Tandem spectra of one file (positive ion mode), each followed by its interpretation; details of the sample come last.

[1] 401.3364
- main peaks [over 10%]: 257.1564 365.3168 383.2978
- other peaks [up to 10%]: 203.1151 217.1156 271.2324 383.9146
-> Tentative composition C22H45N2O4+. This scan alone may not settle the call. Much of the strong signal is not assigned to this ion. Observed at 1885 s.

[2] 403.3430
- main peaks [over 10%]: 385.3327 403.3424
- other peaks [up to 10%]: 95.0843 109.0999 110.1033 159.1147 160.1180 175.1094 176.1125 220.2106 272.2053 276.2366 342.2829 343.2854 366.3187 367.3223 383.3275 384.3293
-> Precursor loses H2O to 385.3327, 2 H2O to 367.3223. Observed at 1899 s.

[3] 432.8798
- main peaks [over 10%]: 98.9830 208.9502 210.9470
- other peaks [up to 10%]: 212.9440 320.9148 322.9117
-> Likely inorganic or metal-containing ion. Estimated probability 0.80. Observed at 1931 s.

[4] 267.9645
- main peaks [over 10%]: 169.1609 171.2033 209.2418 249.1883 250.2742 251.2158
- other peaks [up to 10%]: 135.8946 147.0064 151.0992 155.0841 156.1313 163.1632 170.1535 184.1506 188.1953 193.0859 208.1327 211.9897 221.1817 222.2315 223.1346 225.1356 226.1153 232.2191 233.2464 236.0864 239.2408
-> Likely inorganic or metal-containing ion. This scan alone may not settle the call. Estimated probability 0.78. Observed at 1938 s.

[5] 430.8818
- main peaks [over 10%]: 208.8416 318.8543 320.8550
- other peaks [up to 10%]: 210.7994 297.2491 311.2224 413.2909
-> Likely inorganic or metal-containing ion. This scan alone may not settle the call. Estimated probability 0.78. Observed at 2005 s.

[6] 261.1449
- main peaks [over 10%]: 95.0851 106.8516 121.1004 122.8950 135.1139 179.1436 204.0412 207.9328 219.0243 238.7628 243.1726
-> Tentative composition C11H21N2O5+. The call may need more than this one scan. Observed at 2015 s.

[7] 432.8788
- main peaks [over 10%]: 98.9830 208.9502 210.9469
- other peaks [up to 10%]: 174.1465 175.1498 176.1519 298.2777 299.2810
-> Likely inorganic or metal-containing ion. Estimated probability 0.80. Observed at 2022 s.

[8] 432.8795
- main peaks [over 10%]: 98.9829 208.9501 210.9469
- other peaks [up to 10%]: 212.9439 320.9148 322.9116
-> Likely inorganic or metal-containing ion. Estimated probability 0.80. Observed at 2084 s.

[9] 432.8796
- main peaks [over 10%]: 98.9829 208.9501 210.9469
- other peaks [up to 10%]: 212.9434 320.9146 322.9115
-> Likely inorganic or metal-containing ion. Estimated probability 0.80. Observed at 2151 s.

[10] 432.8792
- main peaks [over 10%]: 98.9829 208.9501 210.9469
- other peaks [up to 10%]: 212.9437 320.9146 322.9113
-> Likely inorganic or metal-containing ion. Estimated probability 0.80. Observed at 2222 s.

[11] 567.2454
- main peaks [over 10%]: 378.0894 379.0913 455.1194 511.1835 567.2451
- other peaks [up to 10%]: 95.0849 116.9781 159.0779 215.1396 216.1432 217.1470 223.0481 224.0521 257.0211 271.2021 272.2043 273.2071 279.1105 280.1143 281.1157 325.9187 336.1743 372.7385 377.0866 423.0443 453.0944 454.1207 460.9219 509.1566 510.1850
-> Precursor loses C4H8 to 511.1835. Small ions: 95.0849 C7H11+. Observed at 2270 s.

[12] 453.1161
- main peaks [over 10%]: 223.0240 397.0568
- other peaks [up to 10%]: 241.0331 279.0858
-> Tentative composition C22H22NaO9+. This scan alone may not settle the call. Observed at 2273 s.

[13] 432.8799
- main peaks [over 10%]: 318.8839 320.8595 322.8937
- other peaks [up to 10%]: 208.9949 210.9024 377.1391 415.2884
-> Likely inorganic or metal-containing ion. Estimated probability 0.80. Observed at 2388 s.

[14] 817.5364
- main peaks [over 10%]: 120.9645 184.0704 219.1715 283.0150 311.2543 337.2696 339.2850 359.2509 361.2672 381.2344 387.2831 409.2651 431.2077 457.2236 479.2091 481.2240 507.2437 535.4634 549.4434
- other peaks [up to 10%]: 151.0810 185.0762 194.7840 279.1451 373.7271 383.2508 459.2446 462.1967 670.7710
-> Tentative composition C42H78N2O11P+. This scan alone may not settle the call. Estimated probability 0.70. Observed at 2392 s.
Annotated peaks: m/z 219.1715 C10H23N2O3+; m/z 279.1451 C12H23O7+; m/z 337.2696 C16H37N2O5+; m/z 457.2236 C22H36NO7P+•; m/z 459.2446 C18H40N2O9P+; m/z 507.2437 C22H40N2O9P+; m/z 549.4434 C34H62O3P+

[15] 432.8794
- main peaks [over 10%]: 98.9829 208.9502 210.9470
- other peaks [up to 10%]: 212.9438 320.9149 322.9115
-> Likely inorganic or metal-containing ion. Estimated probability 0.80. Observed at 2447 s.

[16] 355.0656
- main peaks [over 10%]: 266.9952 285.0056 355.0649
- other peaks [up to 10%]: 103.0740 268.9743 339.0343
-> Likely siloxane background ion. Estimated probability 0.95. Observed at 2479 s.

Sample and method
Source: Homo sapiens
MS platform: LTQ Orbitrap Velos
Study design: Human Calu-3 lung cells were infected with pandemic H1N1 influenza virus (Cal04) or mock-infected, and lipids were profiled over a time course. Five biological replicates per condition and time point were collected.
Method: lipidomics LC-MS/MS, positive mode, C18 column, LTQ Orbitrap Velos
Material: cultured lung cells, lipid extract
Treatment: mock infection
Strain: Calu-3
Extract: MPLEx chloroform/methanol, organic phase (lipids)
Time: 24 h
Data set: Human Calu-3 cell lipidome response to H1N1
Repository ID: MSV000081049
